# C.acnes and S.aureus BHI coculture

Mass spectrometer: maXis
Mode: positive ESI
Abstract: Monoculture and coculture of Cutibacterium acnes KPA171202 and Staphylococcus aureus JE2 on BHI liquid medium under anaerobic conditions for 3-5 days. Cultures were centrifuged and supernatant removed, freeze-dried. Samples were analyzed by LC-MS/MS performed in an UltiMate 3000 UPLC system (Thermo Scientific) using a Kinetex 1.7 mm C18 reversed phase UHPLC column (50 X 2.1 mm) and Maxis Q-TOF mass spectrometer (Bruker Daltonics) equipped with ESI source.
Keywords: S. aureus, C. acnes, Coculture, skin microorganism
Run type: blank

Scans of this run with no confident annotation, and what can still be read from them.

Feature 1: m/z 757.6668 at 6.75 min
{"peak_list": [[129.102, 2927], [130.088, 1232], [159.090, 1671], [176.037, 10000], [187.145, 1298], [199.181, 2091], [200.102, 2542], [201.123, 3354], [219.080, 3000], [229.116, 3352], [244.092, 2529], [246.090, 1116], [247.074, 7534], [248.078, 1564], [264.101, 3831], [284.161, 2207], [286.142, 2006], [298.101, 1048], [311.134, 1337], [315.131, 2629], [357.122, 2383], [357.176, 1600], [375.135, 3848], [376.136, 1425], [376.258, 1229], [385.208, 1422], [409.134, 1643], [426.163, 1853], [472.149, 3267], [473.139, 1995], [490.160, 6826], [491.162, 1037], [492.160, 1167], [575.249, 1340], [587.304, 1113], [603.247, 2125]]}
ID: Low-mass fragments fit 159.090 C10H11N2+, 129.102 C6H13N2O+.

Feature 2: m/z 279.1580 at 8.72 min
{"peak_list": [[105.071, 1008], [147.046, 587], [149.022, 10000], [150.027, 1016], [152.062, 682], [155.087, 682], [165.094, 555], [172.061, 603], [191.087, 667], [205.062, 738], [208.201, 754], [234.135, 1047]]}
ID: Ion C16H23O4+, likely [M+H]+ of C16H22O4; structure open. Likely class: Benzene and substituted derivatives. Estimated probability 0.79.
Chance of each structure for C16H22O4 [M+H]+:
Dibutyl phthalate, CCCCOC(=O)c1ccccc1C(=O)OCCCC: 0.21
Diisobutyl phthalate, CC(C)COC(=O)c1ccccc1C(=O)OCC(C)C: 0.05
something else: 0.74
Assigned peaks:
m/z 149.022 C8H5O3+

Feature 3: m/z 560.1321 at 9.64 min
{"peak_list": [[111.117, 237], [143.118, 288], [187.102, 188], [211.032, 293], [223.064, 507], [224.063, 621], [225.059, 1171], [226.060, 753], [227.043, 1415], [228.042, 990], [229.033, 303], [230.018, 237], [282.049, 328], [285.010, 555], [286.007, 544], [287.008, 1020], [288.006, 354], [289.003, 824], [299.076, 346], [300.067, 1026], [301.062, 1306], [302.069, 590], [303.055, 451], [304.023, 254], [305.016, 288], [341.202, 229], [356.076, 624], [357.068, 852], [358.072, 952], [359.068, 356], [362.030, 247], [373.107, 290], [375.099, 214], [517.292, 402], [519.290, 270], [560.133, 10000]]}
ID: Low-mass fragments fit 143.118 C7H15N2O+, 111.117 C8H15+.

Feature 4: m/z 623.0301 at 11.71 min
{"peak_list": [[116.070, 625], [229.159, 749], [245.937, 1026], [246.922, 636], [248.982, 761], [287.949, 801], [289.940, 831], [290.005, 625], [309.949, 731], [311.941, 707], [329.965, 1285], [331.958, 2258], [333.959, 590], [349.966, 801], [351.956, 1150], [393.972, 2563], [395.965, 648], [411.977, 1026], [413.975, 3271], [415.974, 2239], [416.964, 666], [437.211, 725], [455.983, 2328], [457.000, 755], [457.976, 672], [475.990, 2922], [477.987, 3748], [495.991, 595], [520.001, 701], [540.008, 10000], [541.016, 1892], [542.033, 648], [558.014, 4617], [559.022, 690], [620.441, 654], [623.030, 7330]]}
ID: Low-mass fragments fit 116.070 C5H10NO2+.

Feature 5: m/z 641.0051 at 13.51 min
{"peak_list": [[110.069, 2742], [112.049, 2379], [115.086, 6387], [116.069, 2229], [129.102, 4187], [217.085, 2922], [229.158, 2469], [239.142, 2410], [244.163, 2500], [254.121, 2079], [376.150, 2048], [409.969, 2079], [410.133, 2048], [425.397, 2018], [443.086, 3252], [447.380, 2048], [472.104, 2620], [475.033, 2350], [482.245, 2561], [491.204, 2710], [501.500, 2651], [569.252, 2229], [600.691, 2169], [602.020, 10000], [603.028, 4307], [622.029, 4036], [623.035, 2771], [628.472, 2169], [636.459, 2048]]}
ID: Low-mass fragments fit 129.102 C6H13N2O+, 115.086 C5H11N2O+, 112.049 C4H6N3O+.
